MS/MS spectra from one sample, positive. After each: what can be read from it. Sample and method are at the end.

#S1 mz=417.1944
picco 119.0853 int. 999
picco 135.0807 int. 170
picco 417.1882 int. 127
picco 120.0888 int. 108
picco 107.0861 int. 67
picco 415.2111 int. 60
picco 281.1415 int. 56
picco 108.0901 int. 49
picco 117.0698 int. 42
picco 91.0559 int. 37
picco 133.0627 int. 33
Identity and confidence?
Best ion formula, uncertain: C23H29O7+. This scan alone may not settle the call. Retention 316 s.
Annotated peaks: 107.0861 C8H11+; 117.0698 C9H9+; 119.0853 C9H11+; 135.0807 C9H11O+; 417.1882 C23H29O7+ precursor

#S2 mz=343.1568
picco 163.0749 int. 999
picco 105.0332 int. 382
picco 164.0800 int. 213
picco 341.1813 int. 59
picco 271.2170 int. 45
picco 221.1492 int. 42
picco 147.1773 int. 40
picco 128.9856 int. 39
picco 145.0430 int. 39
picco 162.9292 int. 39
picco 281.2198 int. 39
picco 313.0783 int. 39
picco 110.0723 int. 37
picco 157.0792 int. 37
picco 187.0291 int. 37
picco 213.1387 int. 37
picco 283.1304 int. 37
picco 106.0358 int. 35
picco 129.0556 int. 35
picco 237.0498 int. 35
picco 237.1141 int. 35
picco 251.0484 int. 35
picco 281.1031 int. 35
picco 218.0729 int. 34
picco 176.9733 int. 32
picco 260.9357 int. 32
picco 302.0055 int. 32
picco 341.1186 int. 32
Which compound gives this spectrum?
[M+H]+ of C20H22O5; best candidate, uncertain: Di(propylene glycol) dibenzoate, CC(COCC(C)OC(=O)c1ccccc1)OC(=O)c1ccccc1. This scan alone may not settle the call. Retention 106 s.
Annotated peaks: 105.0332 C7H5O+; 163.0749 C10H11O2+
Chance of each structure for C20H22O5 [M+H]+: Di(propylene glycol) dibenzoate, CC(COCC(C)OC(=O)c1ccccc1)OC(=O)c1ccccc1 (0.51); 2-(2-benzoyloxypropoxy)propyl benzoate, CC(COC(=O)c1ccccc1)OCC(C)OC(=O)c1ccccc1 (0.16); 3-(3-benzoyloxypropoxy)propyl benzoate, O=C(OCCCOCCCOC(=O)c1ccccc1)c1ccccc1 (0.05); 2-(1-benzoyloxypropan-2-yloxy)propyl benzoate, CC(COC(=O)c1ccccc1)OC(C)COC(=O)c1ccccc1 (0.05); none of these (0.23)

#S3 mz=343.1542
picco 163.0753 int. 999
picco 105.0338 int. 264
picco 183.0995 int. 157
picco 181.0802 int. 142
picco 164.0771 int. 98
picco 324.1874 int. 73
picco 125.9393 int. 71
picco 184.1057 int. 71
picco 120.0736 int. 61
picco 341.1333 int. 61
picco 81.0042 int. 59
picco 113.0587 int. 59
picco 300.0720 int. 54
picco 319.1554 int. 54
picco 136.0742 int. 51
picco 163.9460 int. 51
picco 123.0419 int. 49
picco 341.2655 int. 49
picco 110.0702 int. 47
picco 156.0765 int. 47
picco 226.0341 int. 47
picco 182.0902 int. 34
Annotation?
[M+H]+ of C20H22O5; best candidate, uncertain: Di(propylene glycol) dibenzoate, CC(COCC(C)OC(=O)c1ccccc1)OC(=O)c1ccccc1. Class: Benzene and substituted derivatives. Retention 80 s.
Annotated peaks: 105.0338 C7H5O+; 113.0587 C6H9O2+; 123.0419 C7H7O2+; 163.0753 C10H11O2+; 183.0995 C10H15O3+
Chance of each structure for C20H22O5 [M+H]+: Di(propylene glycol) dibenzoate, CC(COCC(C)OC(=O)c1ccccc1)OC(=O)c1ccccc1 (0.55); 2-(2-benzoyloxypropoxy)propyl benzoate, CC(COC(=O)c1ccccc1)OCC(C)OC(=O)c1ccccc1 (0.20); 3-(3-benzoyloxypropoxy)propyl benzoate, O=C(OCCCOCCCOC(=O)c1ccccc1)c1ccccc1 (0.06); 2-(1-benzoyloxypropan-2-yloxy)propyl benzoate, CC(COC(=O)c1ccccc1)OC(C)COC(=O)c1ccccc1 (0.06); none of these (0.13)

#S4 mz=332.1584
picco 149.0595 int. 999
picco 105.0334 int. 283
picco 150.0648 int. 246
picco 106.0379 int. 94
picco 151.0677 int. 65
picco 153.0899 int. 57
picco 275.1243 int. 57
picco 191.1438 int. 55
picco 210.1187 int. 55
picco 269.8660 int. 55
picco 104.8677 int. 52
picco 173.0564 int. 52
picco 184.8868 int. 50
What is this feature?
Likely formula C16H23ClO4 ([M+NH4]+, ion C16H27ClNO4+). This scan alone may not settle the call. Retention 568 s.
Annotated peaks: 105.0334 C7H5O+; 149.0595 C9H9O2+; 153.0899 C9H13O2+; 191.1438 C13H19O+
Chance of each structure for C16H23ClO4 [M+NH4]+: O=C(OCCOCCOCCCCCCl)c1ccccc1 (in silico) (0.17); none of these (0.83)

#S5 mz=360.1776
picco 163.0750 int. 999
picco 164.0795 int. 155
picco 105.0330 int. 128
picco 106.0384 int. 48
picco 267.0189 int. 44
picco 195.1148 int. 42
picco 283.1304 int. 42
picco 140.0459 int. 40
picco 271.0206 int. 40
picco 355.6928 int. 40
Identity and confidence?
[M+NH4]+ of C20H22O5; probably Di(propylene glycol) dibenzoate, CC(COCC(C)OC(=O)c1ccccc1)OC(=O)c1ccccc1 or a near isomer. Class: Benzene and substituted derivatives. Retention 99 s.
Annotated peaks: 105.0330 C7H5O+; 163.0750 C10H11O2+; 195.1148 C15H15+; 283.1304 C18H19O3+ (loss of C2H7NO2)
Chance of each structure for C20H22O5 [M+NH4]+: Di(propylene glycol) dibenzoate, CC(COCC(C)OC(=O)c1ccccc1)OC(=O)c1ccccc1 (0.31); 2-(2-benzoyloxypropoxy)propyl benzoate, CC(COC(=O)c1ccccc1)OCC(C)OC(=O)c1ccccc1 (0.14); 2-(1-benzoyloxypropan-2-yloxy)propyl benzoate, CC(COC(=O)c1ccccc1)OC(C)COC(=O)c1ccccc1 (0.06); 3-(3-benzoyloxypropoxy)propyl benzoate, O=C(OCCCOCCCOC(=O)c1ccccc1)c1ccccc1 (0.04); none of these (0.45)

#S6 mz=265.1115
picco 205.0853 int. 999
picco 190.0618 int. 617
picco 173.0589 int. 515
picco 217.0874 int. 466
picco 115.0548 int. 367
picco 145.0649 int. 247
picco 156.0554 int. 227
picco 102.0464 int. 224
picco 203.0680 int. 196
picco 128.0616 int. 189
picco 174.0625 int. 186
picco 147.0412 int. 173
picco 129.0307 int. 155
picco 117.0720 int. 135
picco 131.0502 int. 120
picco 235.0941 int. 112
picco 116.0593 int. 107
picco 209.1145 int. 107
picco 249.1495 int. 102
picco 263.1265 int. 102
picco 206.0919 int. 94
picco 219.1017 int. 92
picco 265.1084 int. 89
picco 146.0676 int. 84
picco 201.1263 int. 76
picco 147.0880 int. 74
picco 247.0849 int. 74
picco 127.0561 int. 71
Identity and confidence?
Reads as metal adduct ion. Retention 180 s.

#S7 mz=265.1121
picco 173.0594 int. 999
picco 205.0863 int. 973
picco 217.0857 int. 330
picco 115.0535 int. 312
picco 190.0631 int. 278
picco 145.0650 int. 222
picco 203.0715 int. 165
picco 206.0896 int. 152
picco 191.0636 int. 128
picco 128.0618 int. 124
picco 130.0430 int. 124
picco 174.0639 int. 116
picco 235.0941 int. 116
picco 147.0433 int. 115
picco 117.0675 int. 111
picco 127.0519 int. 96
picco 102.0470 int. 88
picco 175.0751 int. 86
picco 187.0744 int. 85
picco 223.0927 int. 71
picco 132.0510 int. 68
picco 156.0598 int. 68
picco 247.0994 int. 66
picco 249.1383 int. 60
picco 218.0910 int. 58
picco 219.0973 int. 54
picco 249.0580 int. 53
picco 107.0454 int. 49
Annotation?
Reads as metal adduct ion. Retention 215 s.

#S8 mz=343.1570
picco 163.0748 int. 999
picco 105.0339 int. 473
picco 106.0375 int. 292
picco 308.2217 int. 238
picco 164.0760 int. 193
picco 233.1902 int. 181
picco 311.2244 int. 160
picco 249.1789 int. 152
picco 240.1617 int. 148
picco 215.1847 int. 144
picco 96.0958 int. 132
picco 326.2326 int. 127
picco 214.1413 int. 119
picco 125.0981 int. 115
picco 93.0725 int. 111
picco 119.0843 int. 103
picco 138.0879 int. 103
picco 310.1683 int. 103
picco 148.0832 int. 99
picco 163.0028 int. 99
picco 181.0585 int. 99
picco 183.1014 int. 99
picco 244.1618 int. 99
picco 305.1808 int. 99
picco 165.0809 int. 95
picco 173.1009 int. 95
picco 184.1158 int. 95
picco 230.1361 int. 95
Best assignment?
Best ion formula, uncertain: C20H23O5+. This scan alone may not settle the call. Much of the strong signal is not assigned to this ion. Retention 221 s.

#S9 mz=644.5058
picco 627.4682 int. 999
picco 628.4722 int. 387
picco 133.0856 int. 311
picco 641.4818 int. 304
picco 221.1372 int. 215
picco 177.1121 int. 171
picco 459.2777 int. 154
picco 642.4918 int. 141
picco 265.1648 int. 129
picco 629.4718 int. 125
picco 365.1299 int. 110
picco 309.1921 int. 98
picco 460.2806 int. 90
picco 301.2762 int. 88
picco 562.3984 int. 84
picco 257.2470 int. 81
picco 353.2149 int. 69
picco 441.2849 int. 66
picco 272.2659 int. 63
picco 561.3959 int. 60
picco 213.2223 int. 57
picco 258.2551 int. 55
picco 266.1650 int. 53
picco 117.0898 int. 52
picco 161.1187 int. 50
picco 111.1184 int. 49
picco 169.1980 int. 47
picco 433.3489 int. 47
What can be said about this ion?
Best ion formula, uncertain: C36H70NO8+. This spectrum alone may not be enough to confirm it. Retention 396 s.

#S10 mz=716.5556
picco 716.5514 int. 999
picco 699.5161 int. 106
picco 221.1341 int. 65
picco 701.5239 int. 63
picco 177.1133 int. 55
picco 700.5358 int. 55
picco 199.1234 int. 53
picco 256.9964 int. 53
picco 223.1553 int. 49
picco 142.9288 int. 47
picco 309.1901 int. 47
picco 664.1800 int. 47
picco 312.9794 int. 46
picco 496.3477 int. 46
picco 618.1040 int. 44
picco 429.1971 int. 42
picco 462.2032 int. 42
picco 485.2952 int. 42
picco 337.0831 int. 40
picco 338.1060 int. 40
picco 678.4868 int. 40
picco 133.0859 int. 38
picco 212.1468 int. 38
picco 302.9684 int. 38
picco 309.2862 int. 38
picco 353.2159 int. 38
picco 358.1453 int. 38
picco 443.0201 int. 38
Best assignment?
Best ion formula, uncertain: C36H78NO12+. This scan alone may not settle the call. Retention 437 s.

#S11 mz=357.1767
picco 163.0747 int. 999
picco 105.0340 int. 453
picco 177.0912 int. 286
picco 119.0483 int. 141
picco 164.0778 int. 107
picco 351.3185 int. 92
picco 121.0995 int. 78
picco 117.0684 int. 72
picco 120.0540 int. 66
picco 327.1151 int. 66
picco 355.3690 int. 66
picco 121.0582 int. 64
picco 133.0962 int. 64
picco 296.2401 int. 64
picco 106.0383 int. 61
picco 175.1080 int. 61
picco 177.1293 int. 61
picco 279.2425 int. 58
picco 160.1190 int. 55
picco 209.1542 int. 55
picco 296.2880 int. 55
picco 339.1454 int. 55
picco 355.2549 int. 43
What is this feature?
Best ion formula, uncertain: C20H25N2O4+. This scan alone may not settle the call. Retention 382 s.
Annotated peaks: 105.0340 C7H5O+; 117.0684 C9H9+; 119.0483 C8H7O+; 121.0582 C3H9N2O3+; 121.0995 C9H13+; 133.0962 C5H13N2O2+; 163.0747 C10H11O2+; 175.1080 C7H15N2O3+; 177.0912 C11H13O2+; 209.1542 C13H21O2+

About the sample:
Sample origin: Homo sapiens
Acquired on: maXis
Preparation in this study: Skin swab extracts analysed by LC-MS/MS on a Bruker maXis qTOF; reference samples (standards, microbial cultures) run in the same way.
This injection: material: skin swab
Data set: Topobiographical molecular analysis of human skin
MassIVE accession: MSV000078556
